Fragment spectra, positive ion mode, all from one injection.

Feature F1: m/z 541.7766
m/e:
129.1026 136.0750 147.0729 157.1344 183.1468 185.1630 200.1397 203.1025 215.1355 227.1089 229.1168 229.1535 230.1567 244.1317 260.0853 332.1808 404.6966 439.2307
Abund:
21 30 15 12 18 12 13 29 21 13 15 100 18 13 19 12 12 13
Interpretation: By mass alone: 157.1344 C8H17N2O+, 129.1026 C6H13N2O+. No formula scored well. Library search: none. Observed at 206 s.

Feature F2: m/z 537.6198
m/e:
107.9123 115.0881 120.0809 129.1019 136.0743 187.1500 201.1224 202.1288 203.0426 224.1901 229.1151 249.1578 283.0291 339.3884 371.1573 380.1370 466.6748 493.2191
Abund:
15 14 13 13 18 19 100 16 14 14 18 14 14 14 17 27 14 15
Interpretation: By mass alone: 120.0809 C8H10N+. No formula scored well. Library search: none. Observed at 296 s.

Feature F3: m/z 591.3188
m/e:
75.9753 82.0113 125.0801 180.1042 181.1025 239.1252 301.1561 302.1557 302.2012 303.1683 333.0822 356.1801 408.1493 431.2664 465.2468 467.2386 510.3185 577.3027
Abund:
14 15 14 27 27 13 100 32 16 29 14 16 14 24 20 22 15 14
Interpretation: No formula scored well. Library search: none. Observed at 321 s.

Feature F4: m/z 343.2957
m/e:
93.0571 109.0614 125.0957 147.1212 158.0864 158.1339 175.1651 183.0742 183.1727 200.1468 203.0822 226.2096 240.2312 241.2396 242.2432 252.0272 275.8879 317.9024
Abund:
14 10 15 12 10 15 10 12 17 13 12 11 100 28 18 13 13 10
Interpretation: Tentative composition C19H39N2O3+. Likely class: Carboxylic acids and derivatives. Estimated probability 0.89. Observed at 330 s.
Annotated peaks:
93.0571 C6H7N+•
109.0614 C2H9N2O3+
125.0957 C8H13O+
240.2312 C15H30NO+

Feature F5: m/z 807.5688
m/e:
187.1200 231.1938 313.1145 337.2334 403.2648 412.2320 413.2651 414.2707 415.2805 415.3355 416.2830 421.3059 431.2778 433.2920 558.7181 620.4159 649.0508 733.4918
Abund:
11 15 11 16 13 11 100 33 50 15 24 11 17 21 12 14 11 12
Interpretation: Tentative composition C48H80NaO8+. This scan alone may not settle the call. Estimated probability 0.81. Observed at 361 s.
Annotated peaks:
337.2334 C18H34NaO4+
413.2651 C24H38NaO4+
415.2805 C24H40NaO4+
421.3059 C27H42NaO2+
433.2920 C24H42NaO5+

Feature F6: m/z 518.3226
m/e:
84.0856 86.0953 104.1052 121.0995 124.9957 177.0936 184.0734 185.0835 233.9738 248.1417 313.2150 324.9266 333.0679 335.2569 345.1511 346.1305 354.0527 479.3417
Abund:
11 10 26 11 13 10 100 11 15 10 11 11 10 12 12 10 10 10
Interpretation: A weak lead: LPC 18:3, C26H48NO7P, [M+H]+. Estimated probability 0.58. Observed at 377 s.
Annotated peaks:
184.0734 C5H15NO4P+
185.0835 C12H11NO+•
248.1417 C11H23NO3P+
313.2150 C14H34O5P+
335.2569 C21H35O3+

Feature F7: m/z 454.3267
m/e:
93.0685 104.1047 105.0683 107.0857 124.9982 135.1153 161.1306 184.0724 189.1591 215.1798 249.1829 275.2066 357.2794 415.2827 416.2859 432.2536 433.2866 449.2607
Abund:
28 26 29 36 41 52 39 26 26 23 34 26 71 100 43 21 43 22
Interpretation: By mass alone: 107.0857 C8H11+. No formula scored well. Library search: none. Observed at 382 s.

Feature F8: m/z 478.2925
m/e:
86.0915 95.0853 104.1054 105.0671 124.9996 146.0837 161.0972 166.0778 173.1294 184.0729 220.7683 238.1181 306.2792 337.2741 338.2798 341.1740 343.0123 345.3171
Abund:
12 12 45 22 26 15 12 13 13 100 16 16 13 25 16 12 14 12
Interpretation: Tentative composition C23H45NO7P+. Likely class: Glycerophospholipids. Estimated probability 0.83. Observed at 393 s.
Annotated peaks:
95.0853 C7H11+
124.9996 C2H6O4P+
184.0729 C5H15NO4P+
306.2792 C20H36NO+
337.2741 C21H37O3+
338.2798 C17H41NO3P+
341.1740 C14H30O7P+

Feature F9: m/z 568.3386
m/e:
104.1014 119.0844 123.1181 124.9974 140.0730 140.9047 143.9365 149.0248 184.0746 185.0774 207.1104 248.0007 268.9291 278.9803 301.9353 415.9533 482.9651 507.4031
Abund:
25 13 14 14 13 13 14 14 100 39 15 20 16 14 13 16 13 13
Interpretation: The ion is C30H51NO7P+. This scan alone may not settle the call. Observed at 394 s.

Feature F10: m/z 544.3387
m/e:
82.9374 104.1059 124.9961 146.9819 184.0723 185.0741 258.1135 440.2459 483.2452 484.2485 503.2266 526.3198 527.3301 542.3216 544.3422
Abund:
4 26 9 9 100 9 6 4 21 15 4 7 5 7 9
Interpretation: A weak lead: LPC 20:4, C28H50NO7P, [M+H]+. Estimated probability 0.69. Observed at 397 s.
Annotated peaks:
184.0723 C5H15NO4P+
258.1135 C15H16NO3+
544.3422 C28H51NO7P+ (precursor)

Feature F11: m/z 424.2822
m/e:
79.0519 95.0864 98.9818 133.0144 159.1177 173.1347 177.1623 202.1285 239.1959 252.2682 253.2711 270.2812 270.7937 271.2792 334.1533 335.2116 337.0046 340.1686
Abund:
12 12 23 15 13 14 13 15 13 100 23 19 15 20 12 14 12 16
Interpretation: Tentative composition C20H43NO6P+. This scan alone may not settle the call. Observed at 398 s.

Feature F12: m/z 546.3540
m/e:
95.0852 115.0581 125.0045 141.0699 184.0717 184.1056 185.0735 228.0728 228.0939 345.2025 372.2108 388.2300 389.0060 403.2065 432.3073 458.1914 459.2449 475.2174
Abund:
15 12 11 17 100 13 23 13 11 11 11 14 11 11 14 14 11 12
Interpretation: Ion C28H53NO7P+, likely [M+H]+ of C28H52NO7P; structure open. Observed at 404 s.

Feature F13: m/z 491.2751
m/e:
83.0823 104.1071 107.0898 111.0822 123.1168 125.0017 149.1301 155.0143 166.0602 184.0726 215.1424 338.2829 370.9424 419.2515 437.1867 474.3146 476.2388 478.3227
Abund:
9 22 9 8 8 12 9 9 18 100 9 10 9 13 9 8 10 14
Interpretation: By mass alone: 123.1168 C9H15+, 104.1071 C5H14NO+. No formula scored well. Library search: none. Observed at 408 s.

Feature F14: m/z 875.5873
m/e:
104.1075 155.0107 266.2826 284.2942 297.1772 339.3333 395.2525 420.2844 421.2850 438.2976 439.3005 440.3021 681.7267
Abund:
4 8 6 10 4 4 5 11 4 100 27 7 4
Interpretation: A weak lead: LPE O-16:1, C21H44NO6P, [2M+H]+. Another ion of the same compound would help confirm this. Estimated probability 0.61. Observed at 417 s.
Annotated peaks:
104.1075 C5H14NO+
155.0107 C3H8O5P+
266.2826 C18H36N+
284.2942 C18H38NO+
395.2525 C21H35N2O5+

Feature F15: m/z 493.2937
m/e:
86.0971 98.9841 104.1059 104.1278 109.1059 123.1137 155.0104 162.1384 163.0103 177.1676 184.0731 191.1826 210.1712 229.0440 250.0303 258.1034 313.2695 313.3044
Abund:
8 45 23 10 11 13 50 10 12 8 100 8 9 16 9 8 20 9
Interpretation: By mass alone: 86.0971 C5H12N+. No formula scored well. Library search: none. Observed at 417 s.

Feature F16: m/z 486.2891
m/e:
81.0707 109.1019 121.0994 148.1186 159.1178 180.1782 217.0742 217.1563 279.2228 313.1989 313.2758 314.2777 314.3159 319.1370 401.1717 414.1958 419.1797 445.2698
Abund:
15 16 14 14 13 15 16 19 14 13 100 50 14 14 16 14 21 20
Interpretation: Tentative composition C22H46O9P+. The selected precursor is its M+1 isotope peak. Observed at 423 s.

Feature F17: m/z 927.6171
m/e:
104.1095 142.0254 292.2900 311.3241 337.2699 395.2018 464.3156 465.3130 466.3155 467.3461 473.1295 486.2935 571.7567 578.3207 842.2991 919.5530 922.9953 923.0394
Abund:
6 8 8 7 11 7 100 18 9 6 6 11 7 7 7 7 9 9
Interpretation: A weak lead: LPE O-18:2, C23H46NO6P, [2M+H]+. Another ion of the same compound would help confirm this. Estimated probability 0.59. Observed at 428 s.
Annotated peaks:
142.0254 C2H9NO4P+
337.2699 C16H37N2O5+

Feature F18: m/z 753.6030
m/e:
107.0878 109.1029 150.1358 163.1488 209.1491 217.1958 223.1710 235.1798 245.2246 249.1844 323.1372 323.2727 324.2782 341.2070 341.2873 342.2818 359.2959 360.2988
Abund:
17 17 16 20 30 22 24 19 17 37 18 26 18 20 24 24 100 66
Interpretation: The ion is C48H81O6+. Observed at 446 s.

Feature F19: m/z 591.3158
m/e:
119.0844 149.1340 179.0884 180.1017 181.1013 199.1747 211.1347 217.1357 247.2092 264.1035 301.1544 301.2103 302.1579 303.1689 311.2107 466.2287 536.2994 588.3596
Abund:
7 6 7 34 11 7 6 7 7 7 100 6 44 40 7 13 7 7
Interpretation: Tentative composition C33H43N4O6+. This scan alone may not settle the call. Estimated probability 0.79. Observed at 449 s.
Annotated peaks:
180.1017 C10H14NO2+
181.1013 C14H13+
264.1035 C17H14NO2+
301.1544 C17H21N2O3+
301.2103 C15H29N2O4+
303.1689 C17H23N2O3+
311.2107 C20H27N2O+
536.2994 C32H42NO6+ loss of CHN3

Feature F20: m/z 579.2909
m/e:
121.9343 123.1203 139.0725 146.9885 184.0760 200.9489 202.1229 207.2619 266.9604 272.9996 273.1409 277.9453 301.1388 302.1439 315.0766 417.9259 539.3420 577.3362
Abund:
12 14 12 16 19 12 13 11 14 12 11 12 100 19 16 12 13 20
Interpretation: Tentative composition C32H44NaO8+. This scan alone may not settle the call. Much of the strong signal is not assigned to this ion. Observed at 449 s.

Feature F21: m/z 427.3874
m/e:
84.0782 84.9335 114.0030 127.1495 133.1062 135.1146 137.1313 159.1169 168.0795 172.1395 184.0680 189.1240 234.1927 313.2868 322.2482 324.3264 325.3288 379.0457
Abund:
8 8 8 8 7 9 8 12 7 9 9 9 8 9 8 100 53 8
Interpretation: Ion C25H51N2O3+, likely [M+H]+ of C25H50N2O3; structure open. This scan alone may not settle the call. Estimated probability 0.86. Observed at 450 s.
Annotated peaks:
159.1169 C12H15+
189.1240 C8H17N2O3+
313.2868 C18H37N2O2+
324.3264 C21H42NO+
Possible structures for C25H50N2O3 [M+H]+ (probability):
40% carboxymethyl-dimethyl-[3-(octadecanoylamino)propyl]azanium, CCCCCCCCCCCCCCCCCC(=O)NCCC[N+](C)(C)CC(=O)[O-]
5% CC(C)CCCCCCCCCCCCCCC(=O)NCCC[N+](C)(C)CC(=O)[O-]
55% something else

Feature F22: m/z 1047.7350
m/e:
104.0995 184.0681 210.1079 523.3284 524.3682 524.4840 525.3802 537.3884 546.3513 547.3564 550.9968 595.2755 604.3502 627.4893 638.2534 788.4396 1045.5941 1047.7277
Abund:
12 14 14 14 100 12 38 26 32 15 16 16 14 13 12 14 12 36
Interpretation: The ion is C52H109N2O14P2+. This scan alone may not settle the call. Much of the strong signal is not assigned to this ion. Observed at 451 s.

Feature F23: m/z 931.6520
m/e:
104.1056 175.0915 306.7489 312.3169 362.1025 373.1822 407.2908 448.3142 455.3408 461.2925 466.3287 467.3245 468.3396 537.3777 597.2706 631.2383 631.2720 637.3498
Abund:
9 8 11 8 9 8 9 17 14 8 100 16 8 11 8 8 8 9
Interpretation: Tentative composition C46H97N2O12P2+. This scan alone may not settle the call. Estimated probability 0.79. Observed at 459 s.
Annotated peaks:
637.3498 C27H59O12P2+

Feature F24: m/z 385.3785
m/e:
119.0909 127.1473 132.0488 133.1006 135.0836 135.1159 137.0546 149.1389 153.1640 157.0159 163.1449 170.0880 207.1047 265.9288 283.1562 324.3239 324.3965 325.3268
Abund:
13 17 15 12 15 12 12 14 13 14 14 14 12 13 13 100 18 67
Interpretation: Tentative composition C23H49N2O2+. This scan alone may not settle the call. Observed at 471 s.

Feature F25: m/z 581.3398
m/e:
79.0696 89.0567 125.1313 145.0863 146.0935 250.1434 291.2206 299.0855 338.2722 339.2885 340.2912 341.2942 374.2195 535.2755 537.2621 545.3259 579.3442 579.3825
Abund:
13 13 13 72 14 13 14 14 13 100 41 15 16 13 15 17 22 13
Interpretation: By mass alone: 145.0863 C7H13O3+. No formula scored well. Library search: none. Observed at 486 s.

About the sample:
Organism or sample type: Mus musculus
Instrument: maXis
Study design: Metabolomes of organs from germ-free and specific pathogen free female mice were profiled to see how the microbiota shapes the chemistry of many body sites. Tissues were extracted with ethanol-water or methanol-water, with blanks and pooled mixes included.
Genotype: specific pathogen free
Health: healthy
Sex: female
Method: extraction methanol-water (1:1); C18 positive ESI
Extract: methanol-water (1:1)
Data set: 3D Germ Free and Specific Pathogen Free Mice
Keywords: mouse
